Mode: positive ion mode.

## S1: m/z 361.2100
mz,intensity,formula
86.0966,100,C5H12N+
173.1651,27,C9H21N2O+
129.1023,27,C6H13N2O+
74.0604,24,C3H8NO+
84.0810,23,C5H10N+
215.1394,21,C10H19N2O3+
120.0657,17,C4H10NO3+
119.0816,15,C4H11N2O2+
72.0811,15,C4H10N+
174.1686,13,
230.1137,13,C9H16N3O4+
132.1020,13,C6H14NO2+
70.0655,13,C4H8N+
243.1339,13,C11H19N2O4+
175.1443,12,C8H19N2O2+
156.1385,12,C9H18NO+
197.1285,12,C10H17N2O2+
110.0714,11,C5H8N3+
84.0446,11,C4H6NO+
102.0551,9,C4H8NO2+
118.0863,9,C5H12NO2+
242.1499,7,C11H20N3O3+
213.0869,7,C9H13N2O4+
231.0980,7,C9H15N2O5+
343.1970,6,C15H27N4O5+ (loss of H2O)
201.1233,6,C9H17N2O3+
138.0551,6,C7H8NO2+
185.1651,6,C10H21N2O+
361.2100,6,C15H29N4O6+ (precursor)
87.0553,5,C3H7N2O+
326.1710,5,C15H24N3O5+ (loss of H2O + NH3)
101.0710,5,C4H9N2O+
212.1048,5,
196.1446,5,C10H18N3O+
184.1086,5,C8H14N3O2+
140.0709,5,C7H10NO2+
-> Ion C15H29N4O6+, likely [M+H]+ of C15H28N4O6; structure open. Retention time: 0.6 min.

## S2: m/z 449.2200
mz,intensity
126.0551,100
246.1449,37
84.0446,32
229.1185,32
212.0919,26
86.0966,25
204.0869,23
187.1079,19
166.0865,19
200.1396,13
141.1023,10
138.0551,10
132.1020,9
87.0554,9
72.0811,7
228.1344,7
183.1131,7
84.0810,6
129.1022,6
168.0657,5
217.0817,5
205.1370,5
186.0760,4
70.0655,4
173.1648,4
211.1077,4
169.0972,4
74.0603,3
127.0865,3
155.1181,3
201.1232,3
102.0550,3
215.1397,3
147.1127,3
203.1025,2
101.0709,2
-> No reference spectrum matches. No formula scored well. Low-mass fragments fit 87.0554 C3H7N2O+, 86.0966 C5H12N+, 84.0810 C5H10N+, 84.0446 C4H6NO+, 72.0811 C4H10N+. Retention time: 0.6 min.

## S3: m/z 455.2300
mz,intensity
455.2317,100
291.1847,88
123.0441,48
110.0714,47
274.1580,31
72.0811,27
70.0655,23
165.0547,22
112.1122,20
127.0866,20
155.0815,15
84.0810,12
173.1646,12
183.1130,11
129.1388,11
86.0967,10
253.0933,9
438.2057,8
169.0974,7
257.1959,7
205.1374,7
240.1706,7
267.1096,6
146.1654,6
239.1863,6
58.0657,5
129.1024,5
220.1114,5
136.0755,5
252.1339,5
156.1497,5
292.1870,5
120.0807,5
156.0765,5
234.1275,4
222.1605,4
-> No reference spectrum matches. Ranked ion formulas (unconfirmed): C24H31N4O5+ (score 0.31, explains 91%); C21H35N4O5S+ (score 0.10, explains 97%). Low-mass fragments fit 156.0765 C6H10N3O2+, 146.1654 C7H20N3+, 129.1388 C7H17N2+, 120.0807 C8H10N+, 112.1122 C7H14N+, 86.0967 C5H12N+, 84.0810 C5H10N+, 72.0811 C4H10N+, 70.0655 C4H8N+, 58.0657 C3H8N+. Retention time: 0.6 min.

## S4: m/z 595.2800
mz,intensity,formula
126.0550,100,C6H8NO2+
246.1449,84,C10H20N3O4+
229.1184,45,C10H17N2O4+
204.0867,33,C8H14NO5+
212.0919,33,C10H14NO4+
84.0446,22,C4H6NO+
187.1080,18,C8H15N2O3+
166.0862,17,C9H12NO2+
449.2245,16,C18H33N4O9+
200.1394,16,C9H18N3O2+
228.1344,11,C10H18N3O3+
86.0965,10,C5H12N+
75.0443,8,C3H7O2+
138.0551,8,C7H8NO2+
132.1018,8,C6H14NO2+
168.0651,8,C8H10NO3+
87.0554,7,C3H7N2O+
186.0759,7,C8H12NO4+
141.1024,5,C7H13N2O+
288.1549,4,C12H22N3O5+
183.1129,4,
211.1084,3,
129.1025,3,
221.1142,3,
84.0810,3,
247.1478,2,
144.0654,2,
70.0654,2,
110.0601,2,
101.0709,2,
155.1182,2,
329.1811,1,
125.0716,1,
127.0582,1,
212.0717,1,
491.2312,1,
-> Ion C24H43N4O13+, likely [M+H]+ of C24H42N4O13; structure open. Retention time: 0.7 min.

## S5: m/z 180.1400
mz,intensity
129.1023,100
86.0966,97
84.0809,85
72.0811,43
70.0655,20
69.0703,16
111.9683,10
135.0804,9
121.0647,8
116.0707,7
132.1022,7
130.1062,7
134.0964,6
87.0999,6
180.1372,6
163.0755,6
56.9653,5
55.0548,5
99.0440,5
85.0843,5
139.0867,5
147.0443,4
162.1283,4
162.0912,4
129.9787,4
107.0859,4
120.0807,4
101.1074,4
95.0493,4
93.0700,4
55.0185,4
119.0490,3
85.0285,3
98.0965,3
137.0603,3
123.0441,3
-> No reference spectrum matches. No formula scored well. Low-mass fragments fit 134.0964 C9H12N+, 86.0966 C5H12N+, 84.0809 C5H10N+, 72.0811 C4H10N+, 70.0655 C4H8N+, 69.0703 C5H9+, 55.0548 C4H7+. Retention time: 0.7 min.

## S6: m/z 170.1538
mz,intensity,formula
86.0966,100,C5H12N+ (loss of C5H8O)
109.0649,42,
105.0700,39,
57.0704,36,C4H9+
170.1540,30,C10H20NO+ (precursor)
69.0702,18,C5H9+
123.0805,18,
72.0811,17,C4H10N+ (loss of C6H10O)
111.0804,13,C7H11O+ (loss of C3H9N)
95.0856,11,C7H11+ (loss of C3H9NO)
85.0649,11,C5H9O+ (loss of C5H11N)
106.0733,10,
84.0809,9,C5H10N+ (loss of C5H10O)
111.0442,9,
81.0702,9,C6H9+ (loss of C4H11NO)
151.0754,9,
110.0683,8,
107.0492,8,
102.0914,8,C5H12NO+ (loss of C5H8)
95.0492,8,
83.0492,7,C5H7O+ (loss of C5H13N)
125.0597,7,
55.0548,7,C4H7+
143.1177,7,
153.0912,7,
107.0856,6,C8H11+ (loss of C2H9NO)
79.0544,6,C6H7+ (loss of C4H13NO)
91.0542,6,C7H7+ (loss of C3H13NO)
93.0700,5,C7H9+ (loss of C3H11NO)
67.0546,5,C5H7+
89.0711,5,
97.1013,5,C7H13+ (loss of C3H7NO)
139.0389,5,
55.0184,5,C3H3O+
154.1227,5,C9H16NO+ (loss of CH4)
152.1070,5,
-> Ion C10H20NO+, likely [M+H]+ of C10H19NO; structure open. Retention time: 0.7 min.

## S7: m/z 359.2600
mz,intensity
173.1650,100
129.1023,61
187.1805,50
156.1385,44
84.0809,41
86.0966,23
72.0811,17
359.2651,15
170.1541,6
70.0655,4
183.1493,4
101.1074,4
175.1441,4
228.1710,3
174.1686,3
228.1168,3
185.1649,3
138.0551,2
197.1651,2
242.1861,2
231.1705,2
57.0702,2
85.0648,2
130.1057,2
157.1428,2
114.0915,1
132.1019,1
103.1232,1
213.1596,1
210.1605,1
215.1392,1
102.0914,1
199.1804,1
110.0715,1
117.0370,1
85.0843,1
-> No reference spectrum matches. No formula scored well. Low-mass fragments fit 86.0966 C5H12N+, 84.0809 C5H10N+, 72.0811 C4H10N+. Retention time: 0.7 min.

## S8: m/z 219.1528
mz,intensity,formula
117.0369,100,C5H9OS+ (*C(=O)CCCSC)
219.1528,40,C10H23N2OS+ (precursor)
86.0966,27,C5H12N+ (*CCCCCN)
154.1227,16,C9H16NO+ (loss of CH7NS)
171.1493,12,C9H19N2O+ (loss of CH4S)
89.0420,8,C4H9S+ (*CCCSC)
70.0655,8,C4H8N+
86.0602,7,C4H8NO+
202.1258,4,C10H20NOS+ (loss of NH3)
60.0449,3,
132.1019,3,
69.0338,3,
173.1287,2,
118.0402,2,
75.0266,2,
103.1230,2,
74.0603,2,
72.0812,1,
100.0757,1,
-> [M+H]+ of C10H22N2OS, probably N-(5-aminopentyl)-4-methylsulfanylbutanamide, CSCCCC(=O)NCCCCCN. Retention time: 0.8 min.
Ranked candidates for C10H22N2OS [M+H]+: N-(5-aminopentyl)-4-methylsulfanylbutanamide, CSCCCC(=O)NCCCCCN, p=0.71; none of these, p=0.29

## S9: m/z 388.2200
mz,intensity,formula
86.0966,100,C5H12N+
84.0810,72,C5H10N+
84.0446,33,C4H6NO+
129.0659,30,C5H9N2O2+
70.0655,28,C4H8N+
72.0811,27,C4H10N+
240.0979,27,C10H14N3O4+
132.1020,24,C6H14NO2+
370.2092,18,C16H28N5O5+ (loss of H2O)
215.1394,17,C10H19N2O3+
187.1807,16,C10H23N2O+
212.1033,14,C9H14N3O3+
101.0711,12,C4H9N2O+
129.1024,12,C6H13N2O+
203.1395,11,C9H19N2O3+
83.0605,11,C4H7N2+
128.0820,10,C5H10N3O+
183.1495,10,C10H19N2O+
129.1388,10,C7H17N2+
239.1145,10,C10H15N4O3+
197.1287,9,C10H17N2O2+
274.2120,8,C13H28N3O3+
195.0763,8,C9H11N2O3+
243.1331,8,
211.1194,7,C9H15N4O2+
257.1237,7,C10H17N4O4+
186.0870,6,C7H12N3O3+
143.1184,6,C7H15N2O+
187.0712,6,C7H11N2O4+
371.1921,6,C16H27N4O6+ (loss of NH3)
228.2083,6,C12H26N3O+
102.0551,6,C4H8NO2+
172.0718,5,C6H10N3O3+
146.0928,5,C5H12N3O2+
157.1341,5,C8H17N2O+
141.0662,5,C6H9N2O2+
-> Tentative composition C16H30N5O6+. Retention time: 0.8 min.

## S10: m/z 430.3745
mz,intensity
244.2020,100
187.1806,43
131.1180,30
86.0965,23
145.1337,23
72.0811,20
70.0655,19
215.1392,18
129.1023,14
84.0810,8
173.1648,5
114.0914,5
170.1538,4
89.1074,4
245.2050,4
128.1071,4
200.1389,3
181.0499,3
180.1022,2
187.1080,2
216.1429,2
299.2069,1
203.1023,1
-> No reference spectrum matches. No formula scored well. Low-mass fragments fit 86.0965 C5H12N+, 84.0810 C5H10N+, 72.0811 C4H10N+, 70.0655 C4H8N+. Retention time: 0.9 min.

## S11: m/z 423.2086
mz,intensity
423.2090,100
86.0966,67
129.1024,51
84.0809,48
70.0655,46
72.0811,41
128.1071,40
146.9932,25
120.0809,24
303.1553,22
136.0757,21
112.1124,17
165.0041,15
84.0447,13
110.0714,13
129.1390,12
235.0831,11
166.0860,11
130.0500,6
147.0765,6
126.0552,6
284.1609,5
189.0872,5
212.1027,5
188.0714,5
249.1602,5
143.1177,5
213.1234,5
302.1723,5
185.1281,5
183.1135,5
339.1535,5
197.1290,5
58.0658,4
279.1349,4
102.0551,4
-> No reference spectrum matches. Ranked ion formulas (unconfirmed): C16H31N4O9+ (score 0.11, explains 96%). Low-mass fragments fit 147.0765 C5H11N2O3+, 130.0500 C5H8NO3+, 129.1390 C7H17N2+, 126.0552 C6H8NO2+, 120.0809 C8H10N+, 112.1124 C7H14N+, 102.0551 C4H8NO2+, 86.0966 C5H12N+, 84.0809 C5H10N+, 84.0447 C4H6NO+, 72.0811 C4H10N+, 70.0655 C4H8N+, 58.0658 C3H8N+. Retention time: 0.9 min.

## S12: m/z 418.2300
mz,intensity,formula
86.0966,100,C5H12N+
72.0811,43,C4H10N+
70.0655,33,C4H8N+
187.1804,30,C10H23N2O+
132.1020,26,C6H14NO2+
84.0810,26,C5H10N+
129.1020,25,C6H13N2O+
74.0603,25,C3H8NO+
101.0711,21,C4H9N2O+
194.0806,21,C10H12NO3+
216.0988,19,C8H14N3O4+
173.1290,15,C8H17N2O2+
84.0445,15,C4H6NO+
60.0450,14,C2H6NO+
105.0660,14,C3H9N2O2+
116.0707,13,C5H10NO2+
233.1494,13,C10H21N2O4+
102.0550,12,C4H8NO2+
201.1230,11,C9H17N2O3+
215.1397,11,C10H19N2O3+
110.0712,11,C5H8N3+
173.0923,11,C7H13N2O3+
189.0875,11,C7H13N2O4+
188.0707,10,C11H10NO2+
159.0768,10,C6H11N2O3+
287.1342,10,C11H19N4O5+
231.1134,9,
217.1185,9,C9H17N2O4+
400.2207,9,C17H30N5O6+ (loss of H2O)
186.0879,9,C7H12N3O3+
243.1344,9,C11H19N2O4+
197.1286,8,C10H17N2O2+
118.0864,8,C5H12NO2+
217.0824,8,C8H13N2O5+
143.1178,8,C7H15N2O+
200.1023,5,C8H14N3O3+
-> Ion C17H32N5O7+, likely [M+H]+ of C17H31N5O7; structure open. Retention time: 0.9 min.

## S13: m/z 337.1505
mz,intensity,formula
120.0809,100,C8H10N+
177.1024,99,C10H13N2O+
205.0973,20,C11H13N2O2+
133.0609,17,C4H9N2O3+
86.0965,13,C5H12N+
70.0655,9,C4H8N+
76.0396,8,C2H6NO2+
118.0863,7,C5H12NO2+
72.0811,6,C4H10N+
84.0809,6,C5H10N+
319.1397,5,C15H19N4O4+ (loss of H2O)
129.1023,5,C6H13N2O+
159.1129,4,
127.0503,4,
178.1064,3,
116.0707,3,
290.1127,3,
172.0712,3,
121.0841,3,
166.0866,3,
155.0457,2,
262.1181,2,
136.0758,2,
60.0448,2,
252.2071,2,
265.1582,2,
274.1187,2,
74.0605,2,
293.1861,1,
110.0712,1,
280.1294,1,
150.0585,1,
84.0446,1,
191.1176,1,
132.1021,1,
127.0865,1,
-> Tentatively NCC(=O)NC(Cc1ccccc1)C(=O)NCC(=O)NCC(=O)O or a related isomer (C15H20N4O5, [M+H]+). Retention time: 0.9 min.
Ranked candidates for C15H20N4O5 [M+H]+: NCC(=O)NC(Cc1ccccc1)C(=O)NCC(=O)NCC(=O)O, p=0.51; none of these, p=0.49

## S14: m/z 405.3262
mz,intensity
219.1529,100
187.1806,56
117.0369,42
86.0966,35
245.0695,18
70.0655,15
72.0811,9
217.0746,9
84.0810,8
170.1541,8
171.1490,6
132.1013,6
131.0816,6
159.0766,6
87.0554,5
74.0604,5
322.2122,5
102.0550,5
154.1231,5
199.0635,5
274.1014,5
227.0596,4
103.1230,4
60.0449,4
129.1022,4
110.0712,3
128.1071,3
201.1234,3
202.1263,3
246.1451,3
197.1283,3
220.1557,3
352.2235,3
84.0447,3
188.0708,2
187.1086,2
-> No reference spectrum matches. No formula scored well. Low-mass fragments fit 159.0766 C6H11N2O3+, 131.0816 C5H11N2O2+, 87.0554 C3H7N2O+, 86.0966 C5H12N+, 84.0810 C5H10N+, 74.0604 C3H8NO+, 72.0811 C4H10N+, 70.0655 C4H8N+. Retention time: 0.9 min.

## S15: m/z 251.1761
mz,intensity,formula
86.0966,100,C5H12N+
251.1755,85,C14H23N2O2+ (precursor)
107.0492,28,C7H7O+
234.1491,26,C14H20NO2+ (loss of NH3)
205.9950,12,
72.0811,10,C4H10N+
103.1231,9,C5H15N2+
149.0598,9,C9H9O2+
84.0809,7,C5H10N+
137.0459,5,
69.0703,4,C5H9+
70.0655,3,
203.9981,3,
129.1024,3,
138.0526,2,
178.0861,2,
205.0017,2,
87.0998,2,
205.0382,2,
154.0838,2,
120.0809,2,
97.0650,2,
121.0649,1,
110.0712,1,
187.0275,1,
235.1536,1,
192.9637,1,
84.0447,1,
125.0963,1,
-> Ion C14H23N2O2+, likely [M+H]+ of C14H22N2O2; structure open. Retention time: 1.0 min.
Ranked candidates for C14H22N2O2 [M+H]+: NCCCCCNC(=O)CCc1ccc(O)cc1 (in silico), p=0.22; none of these, p=0.78

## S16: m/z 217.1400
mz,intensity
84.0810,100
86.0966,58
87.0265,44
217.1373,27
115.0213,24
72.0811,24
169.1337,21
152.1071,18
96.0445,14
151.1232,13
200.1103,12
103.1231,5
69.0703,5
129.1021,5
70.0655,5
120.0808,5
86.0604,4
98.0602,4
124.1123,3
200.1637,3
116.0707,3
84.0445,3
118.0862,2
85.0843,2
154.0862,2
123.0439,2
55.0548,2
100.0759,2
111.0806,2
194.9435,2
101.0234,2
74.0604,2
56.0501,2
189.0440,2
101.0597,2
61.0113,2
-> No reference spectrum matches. No formula scored well. Retention time: 1.0 min.

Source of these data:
Organism: Homo sapiens
Acquired on: Q Exactive
Study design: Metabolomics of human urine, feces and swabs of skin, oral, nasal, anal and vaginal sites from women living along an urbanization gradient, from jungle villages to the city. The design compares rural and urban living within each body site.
Method: C18 positive ESI, Q Exactive
Material: feces
Clinical group: healthy
Extract: ethanol-water (9:1)
Study: Amerindians UrbanizationGradient
